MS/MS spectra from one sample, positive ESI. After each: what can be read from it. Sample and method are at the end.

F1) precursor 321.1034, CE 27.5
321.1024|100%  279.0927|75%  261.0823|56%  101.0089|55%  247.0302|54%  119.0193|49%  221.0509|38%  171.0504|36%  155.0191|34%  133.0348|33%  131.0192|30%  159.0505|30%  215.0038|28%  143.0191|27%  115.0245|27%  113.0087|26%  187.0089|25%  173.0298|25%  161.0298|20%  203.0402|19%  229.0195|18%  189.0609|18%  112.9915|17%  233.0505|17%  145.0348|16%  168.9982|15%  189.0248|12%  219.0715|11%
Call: Losses from the precursor: C2H2O to 279.0927, C2H4O2 to 261.0823, C5H8O4 to 189.0609, C6H10O5 to 159.0505.

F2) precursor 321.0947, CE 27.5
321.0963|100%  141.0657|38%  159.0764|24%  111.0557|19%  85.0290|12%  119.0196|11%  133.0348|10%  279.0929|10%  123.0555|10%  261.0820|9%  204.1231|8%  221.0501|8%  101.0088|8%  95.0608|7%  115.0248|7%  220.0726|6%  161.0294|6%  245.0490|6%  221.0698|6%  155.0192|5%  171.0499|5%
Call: By mass alone: 159.0764 C6H11N2O3+, 141.0657 C6H9N2O2+, 123.0555 C6H7N2O+, 111.0557 C5H7N2O+, 95.0608 C5H7N2+, 85.0290 C4H5O2+.

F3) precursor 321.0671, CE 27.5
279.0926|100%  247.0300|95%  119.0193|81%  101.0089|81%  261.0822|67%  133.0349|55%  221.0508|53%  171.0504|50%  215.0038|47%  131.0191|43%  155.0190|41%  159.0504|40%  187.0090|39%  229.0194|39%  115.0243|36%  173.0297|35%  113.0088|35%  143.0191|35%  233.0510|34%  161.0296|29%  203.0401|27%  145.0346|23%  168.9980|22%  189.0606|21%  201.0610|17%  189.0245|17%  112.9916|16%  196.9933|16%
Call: Losses from the precursor: C5H8O4 to 189.0245, C6H8O6 to 145.0346.

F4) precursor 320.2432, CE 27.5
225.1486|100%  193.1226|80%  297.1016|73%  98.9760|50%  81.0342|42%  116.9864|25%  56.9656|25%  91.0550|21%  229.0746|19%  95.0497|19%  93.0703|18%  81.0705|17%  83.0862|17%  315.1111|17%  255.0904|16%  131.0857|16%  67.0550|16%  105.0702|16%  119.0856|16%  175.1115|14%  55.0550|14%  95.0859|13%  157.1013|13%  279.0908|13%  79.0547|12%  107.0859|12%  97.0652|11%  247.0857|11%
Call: By mass alone: 119.0856 C9H11+, 107.0859 C8H11+, 105.0702 C8H9+, 97.0652 C6H9O+, 95.0859 C7H11+, 95.0497 C6H7O+, 93.0703 C7H9+, 91.0550 C7H7+, 83.0862 C6H11+, 81.0705 C6H9+, 81.0342 C5H5O+, 79.0547 C6H7+, 67.0550 C5H7+, 55.0550 C4H7+. Possible markers: 91.0550 (benzyl or tropylium).

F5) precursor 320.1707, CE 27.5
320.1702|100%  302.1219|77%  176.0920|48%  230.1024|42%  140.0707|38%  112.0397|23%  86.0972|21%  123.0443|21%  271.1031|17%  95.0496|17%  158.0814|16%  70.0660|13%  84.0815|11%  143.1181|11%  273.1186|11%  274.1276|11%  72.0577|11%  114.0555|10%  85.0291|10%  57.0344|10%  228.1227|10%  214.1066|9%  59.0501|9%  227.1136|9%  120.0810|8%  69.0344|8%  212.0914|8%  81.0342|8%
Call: Tentative composition C14H26NO7+.
Assigned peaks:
57.0344 C3H5O+
59.0501 C3H7O+
69.0344 C4H5O+
70.0660 C4H8N+
81.0342 C5H5O+
84.0815 C5H10N+
85.0291 C4H5O2+
86.0972 C5H12N+
95.0496 C6H7O+
112.0397 C5H6NO2+
114.0555 C5H8NO2+
120.0810 C8H10N+
123.0443 C7H7O2+ (loss of C7H19NO5)
140.0707 C7H10NO2+ (loss of C7H16O5)
158.0814 C7H12NO3+ (loss of C7H14O4)
176.0920 C7H14NO4+ (loss of C7H12O3)
227.1136 C8H19O7+ (loss of C6H7N)
228.1227 C11H18NO4+ (loss of C3H8O3)
230.1024 C10H16NO5+ (loss of C4H10O2)
320.1702 C14H26NO7+ (precursor)

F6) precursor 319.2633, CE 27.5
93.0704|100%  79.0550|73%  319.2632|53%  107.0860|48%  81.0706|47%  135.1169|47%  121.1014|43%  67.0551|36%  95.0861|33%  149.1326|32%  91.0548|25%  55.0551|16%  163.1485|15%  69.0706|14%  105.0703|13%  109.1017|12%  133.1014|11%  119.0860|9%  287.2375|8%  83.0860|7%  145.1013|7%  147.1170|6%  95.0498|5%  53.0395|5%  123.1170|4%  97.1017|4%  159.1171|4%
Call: A weak lead: FA 20:3;O methyl ester, C21H36O3, [M+H-H2O]+.
Assigned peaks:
53.0395 C4H5+
55.0551 C4H7+
67.0551 C5H7+
69.0706 C5H9+
79.0550 C6H7+
81.0706 C6H9+
83.0860 C6H11+
91.0548 C7H7+
93.0704 C7H9+
95.0498 C6H7O+
95.0861 C7H11+
97.1017 C7H13+
105.0703 C8H9+
107.0860 C8H11+
109.1017 C8H13+
119.0860 C9H11+
121.1014 C9H13+ (loss of C12H22O2)
123.1170 C9H15+ (loss of C12H20O2)
133.1014 C10H13+ (loss of C11H22O2)
135.1169 C10H15+ (loss of C11H20O2)
145.1013 C11H13+ (loss of C10H22O2)
147.1170 C11H15+ (loss of C10H20O2)
149.1326 C11H17+ (loss of C10H18O2)
159.1171 C12H15+ (loss of C9H20O2)
163.1485 C12H19+ (loss of C9H16O2)
287.2375 C20H31O+ (loss of CH4O)
319.2632 C21H35O2+ (precursor)

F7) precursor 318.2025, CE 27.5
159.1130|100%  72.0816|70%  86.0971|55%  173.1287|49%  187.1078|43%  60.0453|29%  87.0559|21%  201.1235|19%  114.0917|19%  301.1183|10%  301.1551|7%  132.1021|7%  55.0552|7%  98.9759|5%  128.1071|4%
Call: Tentatively Ser-Val-Leu, CC(C)CC(NC(=O)C(NC(=O)C(N)CO)C(C)C)C(=O)O or a related isomer (C14H27N3O5, [M+H]+). Class: Carboxylic acids and derivatives.
Assigned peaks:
55.0552 C4H7+
60.0453 C2H6NO+
72.0816 C4H10N+
86.0971 C5H12N+
87.0559 C3H7N2O+
114.0917 C6H12NO+
128.1071 C7H14NO+ (loss of C7H14N2O4)
132.1021 C6H14NO2+ (loss of C8H14N2O3)
159.1130 C7H15N2O2+ (loss of C7H13NO3)
173.1287 C8H17N2O2+ (loss of C6H11NO3)
187.1078 C8H15N2O3+ (loss of C6H13NO2)
201.1235 C9H17N2O3+ (loss of C5H11NO2)
Structure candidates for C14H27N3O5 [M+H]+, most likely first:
Ser-Val-Ile, CCC(C)C(NC(=O)C(NC(=O)C(N)CO)C(C)C)C(=O)O (20%)
Ser-Val-Leu, CC(C)CC(NC(=O)C(NC(=O)C(N)CO)C(C)C)C(=O)O (15%)
Ser-Leu-Val, CC(C)CC(NC(=O)C(N)CO)C(=O)NC(C(=O)O)C(C)C (7%)
something else (58%)

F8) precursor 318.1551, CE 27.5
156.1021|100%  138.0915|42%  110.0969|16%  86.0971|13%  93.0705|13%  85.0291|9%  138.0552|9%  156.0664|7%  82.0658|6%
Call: Ion C14H24NO7+, likely [M+H]+ of C14H23NO7; structure open.
Assigned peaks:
82.0658 C5H8N+
85.0291 C4H5O2+
86.0971 C5H12N+
93.0705 C7H9+
110.0969 C7H12N+
138.0552 C7H8NO2+ (loss of C7H16O5)
138.0915 C8H12NO+ (loss of C6H12O6)
156.0664 C7H10NO3+ (loss of C7H14O4)
156.1021 C8H14NO2+ (loss of C6H10O5)

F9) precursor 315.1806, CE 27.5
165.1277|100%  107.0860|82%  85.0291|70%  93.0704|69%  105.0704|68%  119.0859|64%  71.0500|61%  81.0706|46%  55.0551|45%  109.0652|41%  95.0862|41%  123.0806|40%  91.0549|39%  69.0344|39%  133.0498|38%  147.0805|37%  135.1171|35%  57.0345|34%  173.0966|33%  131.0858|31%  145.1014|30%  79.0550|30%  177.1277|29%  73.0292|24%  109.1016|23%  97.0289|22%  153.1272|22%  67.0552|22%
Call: Ion C16H27O6+, likely [M+H]+ of C16H26O6; structure open.
Assigned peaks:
55.0551 C4H7+
57.0345 C3H5O+
67.0552 C5H7+
69.0344 C4H5O+
71.0500 C4H7O+
73.0292 C3H5O2+
79.0550 C6H7+
81.0706 C6H9+
85.0291 C4H5O2+
91.0549 C7H7+
93.0704 C7H9+
95.0862 C7H11+
97.0289 C5H5O2+
105.0704 C8H9+
107.0860 C8H11+
109.0652 C7H9O+
109.1016 C8H13+
119.0859 C9H11+ (loss of C7H16O6)
123.0806 C8H11O+ (loss of C8H16O5)
131.0858 C10H11+ (loss of C6H16O6)
133.0498 C5H9O4+ (loss of C11H18O2)
135.1171 C10H15+ (loss of C6H12O6)
145.1014 C11H13+ (loss of C5H14O6)
147.0805 C10H11O+ (loss of C6H16O5)
153.1272 C10H17O+ (loss of C6H10O5)
165.1277 C11H17O+ (loss of C5H10O5)
173.0966 C12H13O+ (loss of C4H14O5)
177.1277 C12H17O+ (loss of C4H10O5)
Structure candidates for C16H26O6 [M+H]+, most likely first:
Perilloside A, C=C(C)C1CC=C(COC2OC(CO)C(O)C(O)C2O)CC1 (7%)
Carveol glucoside, C=C(C)C1CC=C(C)C(OC2OC(CO)C(O)C(O)C2O)C1 (4%)
something else (89%)

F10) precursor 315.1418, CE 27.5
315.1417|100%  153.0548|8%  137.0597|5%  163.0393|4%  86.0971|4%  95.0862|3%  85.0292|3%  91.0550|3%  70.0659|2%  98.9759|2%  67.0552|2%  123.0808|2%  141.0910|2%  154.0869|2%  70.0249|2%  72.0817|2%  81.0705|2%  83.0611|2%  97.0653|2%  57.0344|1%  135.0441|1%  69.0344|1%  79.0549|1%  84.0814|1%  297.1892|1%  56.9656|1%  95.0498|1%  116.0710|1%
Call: By mass alone: 154.0869 C8H12NO2+, 141.0910 C8H13O2+, 123.0808 C8H11O+, 116.0710 C5H10NO2+, 97.0653 C6H9O+, 95.0862 C7H11+, 95.0498 C6H7O+, 91.0550 C7H7+, 86.0971 C5H12N+, 85.0292 C4H5O2+, 84.0814 C5H10N+, 83.0611 C4H7N2+, 81.0705 C6H9+, 79.0549 C6H7+. Possible markers: 91.0550 (benzyl or tropylium), 86.0971 (leucine or isoleucine immonium).

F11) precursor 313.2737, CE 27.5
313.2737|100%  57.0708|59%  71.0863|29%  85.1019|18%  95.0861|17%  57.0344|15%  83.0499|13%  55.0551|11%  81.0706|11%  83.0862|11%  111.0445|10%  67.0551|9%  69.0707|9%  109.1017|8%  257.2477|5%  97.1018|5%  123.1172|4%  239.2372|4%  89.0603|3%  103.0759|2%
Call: Probably MG 16:0, C19H38O4, as [M+H-H2O]+.
Assigned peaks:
55.0551 C4H7+
57.0344 C3H5O+
57.0708 C4H9+
67.0551 C5H7+
69.0707 C5H9+
71.0863 C5H11+
81.0706 C6H9+
83.0499 C5H7O+
83.0862 C6H11+
85.1019 C6H13+
95.0861 C7H11+
97.1018 C7H13+
103.0759 C5H11O2+
109.1017 C8H13+
111.0445 C6H7O2+
123.1172 C9H15+ (loss of C10H22O3)
239.2372 C16H31O+ (loss of C3H6O2)
257.2477 C16H33O2+ (loss of C3H4O)
313.2737 C19H37O3+ (precursor)

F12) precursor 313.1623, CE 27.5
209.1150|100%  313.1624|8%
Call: Tentative composition C14H26NaO6+.
Assigned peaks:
209.1150 C10H18NaO3+ (loss of C4H8O3)
313.1624 C14H26NaO6+ (precursor)

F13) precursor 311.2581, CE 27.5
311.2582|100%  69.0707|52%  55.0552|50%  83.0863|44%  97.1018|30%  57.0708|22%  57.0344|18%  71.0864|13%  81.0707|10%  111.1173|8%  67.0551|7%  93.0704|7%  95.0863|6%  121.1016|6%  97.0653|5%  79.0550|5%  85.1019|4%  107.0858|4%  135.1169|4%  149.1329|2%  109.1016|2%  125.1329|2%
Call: A weak lead: MG 16:1, C19H36O4, [M+H-H2O]+.
Assigned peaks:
55.0552 C4H7+
57.0344 C3H5O+
57.0708 C4H9+
67.0551 C5H7+
69.0707 C5H9+
71.0864 C5H11+
79.0550 C6H7+
81.0707 C6H9+
83.0863 C6H11+
85.1019 C6H13+
93.0704 C7H9+
95.0863 C7H11+
97.0653 C6H9O+
97.1018 C7H13+
107.0858 C8H11+
109.1016 C8H13+
111.1173 C8H15+
121.1016 C9H13+ (loss of C10H22O3)
125.1329 C9H17+ (loss of C10H18O3)
135.1169 C10H15+ (loss of C9H20O3)
149.1329 C11H17+ (loss of C8H18O3)
311.2582 C19H35O3+ (precursor)

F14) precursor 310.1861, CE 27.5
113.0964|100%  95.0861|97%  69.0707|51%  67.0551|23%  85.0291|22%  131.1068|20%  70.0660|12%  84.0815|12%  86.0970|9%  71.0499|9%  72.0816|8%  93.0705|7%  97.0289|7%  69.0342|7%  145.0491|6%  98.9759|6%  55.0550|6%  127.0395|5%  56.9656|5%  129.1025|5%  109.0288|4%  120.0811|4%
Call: Tentative composition C13H28NO7+.
Assigned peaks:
55.0550 C4H7+
67.0551 C5H7+
69.0342 C4H5O+
69.0707 C5H9+
71.0499 C4H7O+
85.0291 C4H5O2+
93.0705 C7H9+
95.0861 C7H11+
97.0289 C5H5O2+
109.0288 C6H5O2+
113.0964 C7H13O+ (loss of C6H15NO6)
127.0395 C6H7O3+ (loss of C7H21NO4)
131.1068 C7H15O2+ (loss of C6H13NO5)
145.0491 C6H9O4+ (loss of C7H19NO3)
Structure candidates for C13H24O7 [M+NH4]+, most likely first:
C=CC(C)(C)C(O)COC1OC(CO)C(O)C(O)C1O (13%)
Heptopyranosides, CCCCCCC(=O)OC1OC(CO)C(O)C(O)C1O (10%)
CC=CC(O)C(C)COC1OC(CO)C(O)C(O)C1O (9%)
something else (68%)

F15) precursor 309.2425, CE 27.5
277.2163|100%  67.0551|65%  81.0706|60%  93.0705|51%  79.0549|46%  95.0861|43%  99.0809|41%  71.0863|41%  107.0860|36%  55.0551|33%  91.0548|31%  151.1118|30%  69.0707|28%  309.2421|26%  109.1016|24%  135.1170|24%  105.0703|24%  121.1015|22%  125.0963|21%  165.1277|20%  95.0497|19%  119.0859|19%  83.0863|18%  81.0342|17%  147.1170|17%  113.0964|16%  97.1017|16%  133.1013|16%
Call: A weak lead: FA 18:3;O methyl ester, C19H32O3, [M+H]+.
Assigned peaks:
55.0551 C4H7+
67.0551 C5H7+
69.0707 C5H9+
71.0863 C5H11+
79.0549 C6H7+
81.0342 C5H5O+
81.0706 C6H9+
83.0863 C6H11+
91.0548 C7H7+
93.0705 C7H9+
95.0497 C6H7O+
95.0861 C7H11+
97.1017 C7H13+
99.0809 C6H11O+
105.0703 C8H9+
107.0860 C8H11+
109.1016 C8H13+
113.0964 C7H13O+ (loss of C12H20O2)
119.0859 C9H11+ (loss of C10H22O3)
121.1015 C9H13+ (loss of C10H20O3)
125.0963 C8H13O+ (loss of C11H20O2)
133.1013 C10H13+ (loss of C9H20O3)
135.1170 C10H15+ (loss of C9H18O3)
147.1170 C11H15+ (loss of C8H18O3)
151.1118 C10H15O+ (loss of C9H18O2)
165.1277 C11H17O+ (loss of C8H16O2)
277.2163 C18H29O2+ (loss of CH4O)
309.2421 C19H33O3+ (precursor)

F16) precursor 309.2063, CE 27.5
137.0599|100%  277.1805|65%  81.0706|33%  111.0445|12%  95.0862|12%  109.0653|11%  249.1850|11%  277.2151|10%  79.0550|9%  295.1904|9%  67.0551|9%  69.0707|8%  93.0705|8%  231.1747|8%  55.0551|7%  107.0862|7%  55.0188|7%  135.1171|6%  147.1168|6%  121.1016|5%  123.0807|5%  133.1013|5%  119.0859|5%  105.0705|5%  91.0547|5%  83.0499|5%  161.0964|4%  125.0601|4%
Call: Ion C18H29O4+, likely [M+H]+ of C18H28O4; structure open.
Assigned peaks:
55.0188 C3H3O+
55.0551 C4H7+
67.0551 C5H7+
69.0707 C5H9+
79.0550 C6H7+
81.0706 C6H9+
83.0499 C5H7O+
91.0547 C7H7+
93.0705 C7H9+
95.0862 C7H11+
105.0705 C8H9+
107.0862 C8H11+
109.0653 C7H9O+
111.0445 C6H7O2+ (loss of C12H22O2)
119.0859 C9H11+ (loss of C9H18O4)
121.1016 C9H13+ (loss of C9H16O4)
123.0807 C8H11O+ (loss of C10H18O3)
125.0601 C7H9O2+ (loss of C11H20O2)
133.1013 C10H13+ (loss of C8H16O4)
135.1171 C10H15+ (loss of C8H14O4)
137.0599 C8H9O2+ (loss of C10H20O2)
147.1168 C11H15+ (loss of C7H14O4)
161.0964 C11H13O+ (loss of C7H16O3)
231.1747 C16H23O+ (loss of C2H6O3)
249.1850 C16H25O2+ (loss of C2H4O2)
277.1805 C17H25O3+ (loss of CH4O)
295.1904 C17H27O4+ (loss of CH2)

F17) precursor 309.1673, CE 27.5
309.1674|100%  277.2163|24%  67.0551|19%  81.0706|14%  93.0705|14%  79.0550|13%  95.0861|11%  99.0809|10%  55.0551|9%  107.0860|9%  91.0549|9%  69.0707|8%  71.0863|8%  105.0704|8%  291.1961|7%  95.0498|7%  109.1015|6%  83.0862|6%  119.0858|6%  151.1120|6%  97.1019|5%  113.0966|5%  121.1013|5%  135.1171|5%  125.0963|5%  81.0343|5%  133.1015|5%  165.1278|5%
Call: By mass alone: 165.1278 C11H17O+, 151.1120 C10H15O+, 135.1171 C10H15+, 133.1015 C10H13+, 125.0963 C8H13O+, 121.1013 C9H13+, 119.0858 C9H11+, 113.0966 C7H13O+, 109.1015 C8H13+, 107.0860 C8H11+, 105.0704 C8H9+, 99.0809 C6H11O+, 97.1019 C7H13+, 95.0861 C7H11+, 95.0498 C6H7O+, 93.0705 C7H9+, 91.0549 C7H7+, 83.0862 C6H11+, 81.0706 C6H9+, 81.0343 C5H5O+, 79.0550 C6H7+. Possible markers: 91.0549 (benzyl or tropylium).

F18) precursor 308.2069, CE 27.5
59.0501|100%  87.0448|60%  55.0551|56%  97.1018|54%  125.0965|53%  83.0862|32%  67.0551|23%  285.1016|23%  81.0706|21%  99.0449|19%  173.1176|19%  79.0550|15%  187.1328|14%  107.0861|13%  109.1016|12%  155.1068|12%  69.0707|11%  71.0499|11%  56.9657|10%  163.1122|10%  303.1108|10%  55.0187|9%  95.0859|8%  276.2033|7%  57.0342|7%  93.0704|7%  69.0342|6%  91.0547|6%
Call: By mass alone: 173.1176 C9H17O3+, 107.0861 C8H11+, 97.1018 C7H13+, 95.0859 C7H11+, 93.0704 C7H9+, 91.0547 C7H7+, 87.0448 C4H7O2+, 83.0862 C6H11+, 81.0706 C6H9+, 69.0342 C4H5O+.

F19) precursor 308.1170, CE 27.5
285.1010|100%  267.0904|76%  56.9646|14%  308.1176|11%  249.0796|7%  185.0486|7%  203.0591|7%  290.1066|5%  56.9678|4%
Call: Reads as metal adduct ion.

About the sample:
Source given for the study: Calystegia hederacea
MS platform: Q Exactive
Data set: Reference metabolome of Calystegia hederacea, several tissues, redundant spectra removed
